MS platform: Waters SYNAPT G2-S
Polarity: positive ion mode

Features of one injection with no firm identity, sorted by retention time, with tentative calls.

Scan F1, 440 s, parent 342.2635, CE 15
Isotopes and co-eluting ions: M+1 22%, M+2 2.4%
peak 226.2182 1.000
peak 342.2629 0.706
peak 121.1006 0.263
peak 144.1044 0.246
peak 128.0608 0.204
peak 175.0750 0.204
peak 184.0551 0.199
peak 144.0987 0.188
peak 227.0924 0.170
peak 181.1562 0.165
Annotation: Ion formula probably C19H36NO4+. A better scan would help confirm this. Estimated probability 0.76.
Assigned peaks: 342.2629 = C19H36NO4+ (precursor); 226.2182 = C14H28NO+; 175.0750 = C11H11O2+; 121.1006 = C9H13+

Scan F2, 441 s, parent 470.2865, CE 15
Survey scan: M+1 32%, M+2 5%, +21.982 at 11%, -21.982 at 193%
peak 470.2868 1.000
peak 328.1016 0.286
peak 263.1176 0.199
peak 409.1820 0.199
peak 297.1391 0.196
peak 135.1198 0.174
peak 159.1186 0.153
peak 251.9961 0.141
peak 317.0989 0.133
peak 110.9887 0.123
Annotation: Ion formula probably C26H41NNaO5+. A better scan would help confirm this. Some main peaks are unassigned, so the spectrum may be mixed.

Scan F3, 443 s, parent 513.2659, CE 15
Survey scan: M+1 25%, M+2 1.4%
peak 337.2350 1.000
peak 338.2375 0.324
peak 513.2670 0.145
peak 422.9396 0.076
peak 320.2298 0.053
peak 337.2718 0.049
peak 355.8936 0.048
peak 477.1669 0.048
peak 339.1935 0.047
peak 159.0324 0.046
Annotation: Ion C24H42NaO10+, likely [M+Na]+ of C24H42O10; structure open. Class: Fatty Acyls. A better scan would help confirm this. Estimated probability 0.74.
Ranked candidates for C24H42O10 [M+Na]+: 10-Hydroxy-octadec-12Z-enoate-9-glucuronide, CCCCCC=CCC(O)C(CCCCCCCC(=O)O)OC1OC(C(=O)O)C(O)C(O)C1O 0.06; 9-Hydroxy-10-O-glucuronoside-12Z-octadecenoate, CCCCCC=CCC(OC1OC(C(=O)O)C(O)C(O)C1O)C(O)CCCCCCCC(=O)O 0.05; 12-Hydroxy-13-O-glucuronoside-octadec-9Z-enoate, CCCCCC(O)C(CC=CCCCCCCCC(=O)O)OC1OC(C(=O)O)C(O)C(O)C1O 0.04; 12-O-Glucuronoside-13-hydroxyoctadec-9Z-enoate, CCCCCC(OC1OC(C(=O)O)C(O)C(O)C1O)C(O)CC=CCCCCCCCC(=O)O 0.04; other 0.81
Assigned peaks: 513.2670 = C24H42NaO10+ (precursor); 339.1935 = C22H27O3+; 337.2350 = C18H34NaO4+

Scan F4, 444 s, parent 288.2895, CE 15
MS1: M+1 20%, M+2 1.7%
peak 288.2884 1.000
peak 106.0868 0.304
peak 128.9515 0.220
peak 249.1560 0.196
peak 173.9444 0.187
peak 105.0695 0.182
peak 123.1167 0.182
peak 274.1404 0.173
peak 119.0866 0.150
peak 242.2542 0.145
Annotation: Ion formula probably C17H38NO2+.

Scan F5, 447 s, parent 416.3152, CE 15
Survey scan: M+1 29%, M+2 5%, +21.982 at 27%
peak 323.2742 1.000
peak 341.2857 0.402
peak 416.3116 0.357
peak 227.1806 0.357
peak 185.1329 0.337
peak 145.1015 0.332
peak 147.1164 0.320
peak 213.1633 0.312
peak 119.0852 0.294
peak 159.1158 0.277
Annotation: Likely Glycolithocholic acid, CC(CCC(=O)NCC(=O)O)C1CCC2C3CCC4CC(O)CCC4(C)C3CCC12C or a close isomer (C26H43NO4, [M+H-H2O]+). Class: Steroids and steroid derivatives. Estimated probability 0.79.
Ranked candidates for C26H43NO4 [M+H-H2O]+: Glycolithocholic acid, CC(CCC(=O)NCC(=O)O)C1CCC2C3CCC4CC(O)CCC4(C)C3CCC12C 0.17; other 0.83
Assigned peaks: 416.3116 = C26H42NO3+ (precursor); 341.2857 = C24H37O+; 323.2742 = C24H35+; 227.1806 = C17H23+; 213.1633 = C16H21+; 185.1329 = C14H17+; 159.1158 = C12H15+; 147.1164 = C11H15+; 145.1015 = C11H13+; 119.0852 = C9H11+

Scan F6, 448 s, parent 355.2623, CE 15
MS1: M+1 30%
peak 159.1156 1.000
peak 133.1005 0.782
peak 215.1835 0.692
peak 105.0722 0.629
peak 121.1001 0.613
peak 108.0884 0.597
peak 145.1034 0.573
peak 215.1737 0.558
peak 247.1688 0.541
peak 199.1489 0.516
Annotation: Ion formula probably C24H35O2+. Some main peaks are unassigned, so the spectrum may be mixed.

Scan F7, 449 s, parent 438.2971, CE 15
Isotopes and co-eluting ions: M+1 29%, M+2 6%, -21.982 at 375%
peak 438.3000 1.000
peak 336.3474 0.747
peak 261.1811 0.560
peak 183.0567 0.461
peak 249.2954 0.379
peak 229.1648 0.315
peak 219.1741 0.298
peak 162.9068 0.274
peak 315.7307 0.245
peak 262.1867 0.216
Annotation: Ion formula C26H41NNaO3+; adduct and structure open. Another ion of the same compound would help confirm this. Some main peaks are unassigned, so the spectrum may be mixed.

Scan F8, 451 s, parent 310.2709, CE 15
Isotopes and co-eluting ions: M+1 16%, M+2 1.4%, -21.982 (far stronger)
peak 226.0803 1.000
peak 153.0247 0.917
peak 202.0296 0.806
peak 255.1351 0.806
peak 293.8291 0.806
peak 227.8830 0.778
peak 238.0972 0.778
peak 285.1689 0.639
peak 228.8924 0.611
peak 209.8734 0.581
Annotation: Ion formula probably C17H37NNaO2+. Another ion of the same compound would help confirm this. Some main peaks are unassigned, so the spectrum may be mixed.

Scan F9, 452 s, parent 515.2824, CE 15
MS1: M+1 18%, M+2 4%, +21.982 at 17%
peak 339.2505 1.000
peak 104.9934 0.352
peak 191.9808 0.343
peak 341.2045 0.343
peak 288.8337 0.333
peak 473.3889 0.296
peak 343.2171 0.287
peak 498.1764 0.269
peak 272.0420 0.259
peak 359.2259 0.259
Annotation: Losses from the precursor: C6H8O6 to 339.2505.

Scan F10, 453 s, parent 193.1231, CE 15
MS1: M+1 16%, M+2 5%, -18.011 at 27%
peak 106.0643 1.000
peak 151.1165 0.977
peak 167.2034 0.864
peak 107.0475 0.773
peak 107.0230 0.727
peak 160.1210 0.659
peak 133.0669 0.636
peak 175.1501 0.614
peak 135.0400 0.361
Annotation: Ion formula probably C12H17O2+. Possibly formed in the source. Some main peaks are unassigned, so the spectrum may be mixed.

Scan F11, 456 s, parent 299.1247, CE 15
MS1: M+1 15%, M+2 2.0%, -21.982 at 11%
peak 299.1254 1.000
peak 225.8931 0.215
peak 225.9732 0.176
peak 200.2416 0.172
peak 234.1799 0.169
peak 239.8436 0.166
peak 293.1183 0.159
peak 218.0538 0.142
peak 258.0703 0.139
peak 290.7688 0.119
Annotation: Ion formula probably C16H20NaO4+. Another ion of the same compound would help confirm this. Some main peaks are unassigned, so the spectrum may be mixed.

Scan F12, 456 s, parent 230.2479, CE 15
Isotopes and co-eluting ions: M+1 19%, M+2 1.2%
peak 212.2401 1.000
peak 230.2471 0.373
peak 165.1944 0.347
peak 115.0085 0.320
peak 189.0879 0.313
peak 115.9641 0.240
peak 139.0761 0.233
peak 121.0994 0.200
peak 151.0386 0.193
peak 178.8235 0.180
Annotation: Ion formula probably C14H32NO+. A better scan would help confirm this. Some main peaks are unassigned, so the spectrum may be mixed.

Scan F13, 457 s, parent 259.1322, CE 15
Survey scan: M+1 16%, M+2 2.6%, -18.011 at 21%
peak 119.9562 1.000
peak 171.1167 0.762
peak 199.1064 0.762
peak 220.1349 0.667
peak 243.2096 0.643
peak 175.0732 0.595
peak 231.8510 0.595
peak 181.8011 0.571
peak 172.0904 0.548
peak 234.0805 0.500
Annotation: Ion formula probably C16H19O3+. A better scan would help confirm this. Some main peaks are unassigned, so the spectrum may be mixed.

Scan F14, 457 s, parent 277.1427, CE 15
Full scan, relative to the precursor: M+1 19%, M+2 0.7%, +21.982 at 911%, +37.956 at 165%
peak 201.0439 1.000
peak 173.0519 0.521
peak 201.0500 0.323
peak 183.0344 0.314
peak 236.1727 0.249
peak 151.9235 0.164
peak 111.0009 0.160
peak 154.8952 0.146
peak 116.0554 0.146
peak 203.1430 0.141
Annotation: Ion formula C16H21O4+; adduct and structure open. A better scan would help confirm this. Some main peaks are unassigned, so the spectrum may be mixed.

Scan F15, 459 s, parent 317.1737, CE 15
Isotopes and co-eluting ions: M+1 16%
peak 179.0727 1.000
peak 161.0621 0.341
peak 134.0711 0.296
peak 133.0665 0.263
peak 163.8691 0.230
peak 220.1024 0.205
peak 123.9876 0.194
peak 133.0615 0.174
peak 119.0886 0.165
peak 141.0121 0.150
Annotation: Ion formula probably C19H25O4+. A better scan would help confirm this. Some main peaks are unassigned, so the spectrum may be mixed.

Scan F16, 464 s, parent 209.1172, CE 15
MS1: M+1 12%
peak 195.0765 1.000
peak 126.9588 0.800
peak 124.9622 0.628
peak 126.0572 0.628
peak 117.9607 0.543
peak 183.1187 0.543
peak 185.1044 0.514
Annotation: Ion formula probably C12H17O3+. A better scan would help confirm this. Some main peaks are unassigned, so the spectrum may be mixed.

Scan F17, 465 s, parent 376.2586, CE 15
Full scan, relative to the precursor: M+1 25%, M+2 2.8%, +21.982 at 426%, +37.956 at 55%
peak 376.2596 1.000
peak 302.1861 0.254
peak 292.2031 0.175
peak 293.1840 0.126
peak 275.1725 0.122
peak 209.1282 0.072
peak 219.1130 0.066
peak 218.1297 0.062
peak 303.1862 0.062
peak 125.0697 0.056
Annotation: [M+H]+ of C21H33N3O3; best candidate, uncertain: CC(C)(C)C(=O)Nc1cc(NC(=O)C(C)(C)C)cc(NC(=O)C(C)(C)C)c1. Class: Benzene and substituted derivatives. Estimated probability 0.67.
Ranked candidates for C21H33N3O3 [M+H]+: CC(C)(C)C(=O)Nc1cc(NC(=O)C(C)(C)C)cc(NC(=O)C(C)(C)C)c1 0.67; other 0.33
Assigned peaks: 376.2596 = C21H34N3O3+ (precursor); 302.1861 = C17H24N3O2+; 293.1840 = C16H25N2O3+; 292.2031 = C16H26N3O2+; 219.1130 = C12H15N2O2+; 218.1297 = C12H16N3O+; 209.1282 = C11H17N2O2+; 125.0697 = C6H9N2O+

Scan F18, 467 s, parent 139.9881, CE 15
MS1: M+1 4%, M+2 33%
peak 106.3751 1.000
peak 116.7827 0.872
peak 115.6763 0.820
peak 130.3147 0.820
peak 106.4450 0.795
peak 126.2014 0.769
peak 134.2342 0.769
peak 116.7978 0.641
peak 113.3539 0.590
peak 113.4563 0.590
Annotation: Likely inorganic or metal-containing ion. A better scan would help confirm this. Estimated probability 0.78.

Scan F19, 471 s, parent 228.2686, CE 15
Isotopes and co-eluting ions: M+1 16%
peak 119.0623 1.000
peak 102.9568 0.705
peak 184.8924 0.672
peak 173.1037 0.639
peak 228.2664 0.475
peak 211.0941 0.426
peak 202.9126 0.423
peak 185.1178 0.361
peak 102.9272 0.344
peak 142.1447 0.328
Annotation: Ion formula probably C15H34N+. A better scan would help confirm this. Some main peaks are unassigned, so the spectrum may be mixed.

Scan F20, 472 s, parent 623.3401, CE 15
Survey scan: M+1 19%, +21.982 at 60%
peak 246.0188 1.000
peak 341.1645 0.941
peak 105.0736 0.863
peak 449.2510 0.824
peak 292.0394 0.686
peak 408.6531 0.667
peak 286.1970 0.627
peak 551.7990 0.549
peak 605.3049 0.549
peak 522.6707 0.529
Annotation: Ion formula C33H51O11+; adduct and structure open. A better scan would help confirm this. Some main peaks are unassigned, so the spectrum may be mixed.

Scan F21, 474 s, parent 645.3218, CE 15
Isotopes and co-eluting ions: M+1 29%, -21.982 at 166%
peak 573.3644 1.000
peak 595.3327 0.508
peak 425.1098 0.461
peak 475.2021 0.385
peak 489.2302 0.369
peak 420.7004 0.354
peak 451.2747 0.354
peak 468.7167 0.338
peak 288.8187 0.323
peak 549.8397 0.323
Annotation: Ion formula C33H50NaO11+; adduct and structure open. A better scan would help confirm this. Some main peaks are unassigned, so the spectrum may be mixed.

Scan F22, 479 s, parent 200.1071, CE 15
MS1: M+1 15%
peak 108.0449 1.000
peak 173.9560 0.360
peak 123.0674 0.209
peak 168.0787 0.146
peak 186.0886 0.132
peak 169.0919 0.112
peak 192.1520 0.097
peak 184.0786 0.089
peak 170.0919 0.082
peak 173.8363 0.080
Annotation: Ion formula probably C13H14NO+. Estimated probability 0.76.
Ranked candidates for C13H13NO [M+H]+: 4-methoxy-N-phenylaniline, COc1ccc(Nc2ccccc2)cc1 0.11; 4-(4-methylphenoxy)aniline, Cc1ccc(Oc2ccc(N)cc2)cc1 0.06; 2-(2-methylphenoxy)aniline, Cc1ccccc1Oc1ccccc1N 0.06; other 0.77
Assigned peaks: 108.0449 = C6H6NO+

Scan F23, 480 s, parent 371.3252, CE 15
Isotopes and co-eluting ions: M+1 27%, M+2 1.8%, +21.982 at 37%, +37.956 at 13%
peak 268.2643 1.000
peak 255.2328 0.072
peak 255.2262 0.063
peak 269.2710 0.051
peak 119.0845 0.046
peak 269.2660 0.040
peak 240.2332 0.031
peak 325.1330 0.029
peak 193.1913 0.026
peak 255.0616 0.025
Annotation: Ion formula probably C21H43N2O3+. Estimated probability 0.77.
Assigned peaks: 268.2643 = C17H34NO+; 255.2328 = C16H31O2+; 119.0845 = C9H11+

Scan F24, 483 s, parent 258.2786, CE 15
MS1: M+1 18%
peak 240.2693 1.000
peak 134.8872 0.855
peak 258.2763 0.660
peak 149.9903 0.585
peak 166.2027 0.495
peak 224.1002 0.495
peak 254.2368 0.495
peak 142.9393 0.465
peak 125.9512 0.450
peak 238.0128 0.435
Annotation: Losses from the precursor: H2O to 240.2693.

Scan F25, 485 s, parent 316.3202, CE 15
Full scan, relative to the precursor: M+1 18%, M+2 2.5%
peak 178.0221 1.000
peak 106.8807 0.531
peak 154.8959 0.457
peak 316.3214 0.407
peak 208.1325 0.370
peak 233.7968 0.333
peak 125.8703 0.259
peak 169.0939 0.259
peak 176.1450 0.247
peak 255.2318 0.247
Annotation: Ion formula probably C19H42NO2+. A better scan would help confirm this. Some main peaks are unassigned, so the spectrum may be mixed.

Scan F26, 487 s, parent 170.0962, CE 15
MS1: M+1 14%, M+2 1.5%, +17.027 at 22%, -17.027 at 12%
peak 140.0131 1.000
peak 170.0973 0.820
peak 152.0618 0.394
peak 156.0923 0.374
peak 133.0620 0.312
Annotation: Ion formula probably C12H12N+. A better scan would help confirm this.

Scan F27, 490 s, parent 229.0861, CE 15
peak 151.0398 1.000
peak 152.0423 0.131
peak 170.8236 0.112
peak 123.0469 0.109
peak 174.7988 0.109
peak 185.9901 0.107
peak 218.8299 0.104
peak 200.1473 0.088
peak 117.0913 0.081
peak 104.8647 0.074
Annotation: Ion formula probably C14H13O3+. Estimated probability 0.85. The spectrum may be mixed.
Ranked candidates for C14H12O3 [M+H]+: oxybenzone, COc1ccc(C(=O)c2ccccc2)c(O)c1 0.32; other 0.68
Assigned peaks: 151.0398 = C8H7O3+

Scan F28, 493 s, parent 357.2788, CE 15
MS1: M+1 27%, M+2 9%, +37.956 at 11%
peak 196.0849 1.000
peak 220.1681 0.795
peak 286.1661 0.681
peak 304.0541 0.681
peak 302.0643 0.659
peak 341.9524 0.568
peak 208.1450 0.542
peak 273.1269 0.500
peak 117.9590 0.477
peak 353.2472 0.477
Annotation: Ion formula C24H37O2+; adduct and structure open. A better scan would help confirm this. Some main peaks are unassigned, so the spectrum may be mixed.

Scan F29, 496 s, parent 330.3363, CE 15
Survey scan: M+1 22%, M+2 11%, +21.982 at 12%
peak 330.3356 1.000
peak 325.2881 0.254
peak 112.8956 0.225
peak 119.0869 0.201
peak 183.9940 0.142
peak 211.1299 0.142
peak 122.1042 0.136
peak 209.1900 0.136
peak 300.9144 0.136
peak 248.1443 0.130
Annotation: Ion formula probably C20H44NO2+. A better scan would help confirm this. Some main peaks are unassigned, so the spectrum may be mixed.

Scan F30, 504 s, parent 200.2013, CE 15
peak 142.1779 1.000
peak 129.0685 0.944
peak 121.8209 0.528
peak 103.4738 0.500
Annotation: Ion formula probably C12H26NO+. A better scan would help confirm this. Some main peaks are unassigned, so the spectrum may be mixed. The spectrum may be mixed.

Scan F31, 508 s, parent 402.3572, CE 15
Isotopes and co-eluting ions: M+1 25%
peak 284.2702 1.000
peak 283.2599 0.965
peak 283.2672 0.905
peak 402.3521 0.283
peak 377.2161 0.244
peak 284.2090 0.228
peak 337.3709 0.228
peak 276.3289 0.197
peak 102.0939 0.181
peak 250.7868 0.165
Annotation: Ion formula probably C23H48NO4+. A better scan would help confirm this. Some main peaks are unassigned, so the spectrum may be mixed.

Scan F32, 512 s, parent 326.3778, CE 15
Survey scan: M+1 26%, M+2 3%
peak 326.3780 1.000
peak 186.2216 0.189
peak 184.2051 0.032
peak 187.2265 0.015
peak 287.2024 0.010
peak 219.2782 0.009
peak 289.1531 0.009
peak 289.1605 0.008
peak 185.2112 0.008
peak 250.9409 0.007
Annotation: Tentatively Didecyl-dimethylammonium, CCCCCCCCCC[N+](C)(C)CCCCCCCCCC or a related isomer (C22H48N, [M]+). A better scan would help confirm this. Estimated probability 0.53.
Ranked candidates for C22H48N [M]+: Didecyl-dimethylammonium, CCCCCCCCCC[N+](C)(C)CCCCCCCCCC 0.53; other 0.47
Assigned peaks: 326.3780 = C22H48N+ (precursor); 186.2216 = C12H28N+; 184.2051 = C12H26N+

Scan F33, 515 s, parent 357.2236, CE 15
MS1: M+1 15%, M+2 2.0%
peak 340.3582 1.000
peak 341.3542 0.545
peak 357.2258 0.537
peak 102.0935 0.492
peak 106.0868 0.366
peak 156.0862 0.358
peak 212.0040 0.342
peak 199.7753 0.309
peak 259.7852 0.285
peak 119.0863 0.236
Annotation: Fragments with one fitting formula: 119.0863 C9H11+, 106.0868 C4H12NO2+.

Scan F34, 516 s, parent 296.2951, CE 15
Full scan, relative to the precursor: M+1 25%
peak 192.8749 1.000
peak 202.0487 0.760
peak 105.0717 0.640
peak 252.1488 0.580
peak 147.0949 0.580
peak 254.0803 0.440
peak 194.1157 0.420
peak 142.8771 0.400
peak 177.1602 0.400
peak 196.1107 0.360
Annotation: Ion formula probably C19H38NO+. Possibly formed in the source. Some main peaks are unassigned, so the spectrum may be mixed.
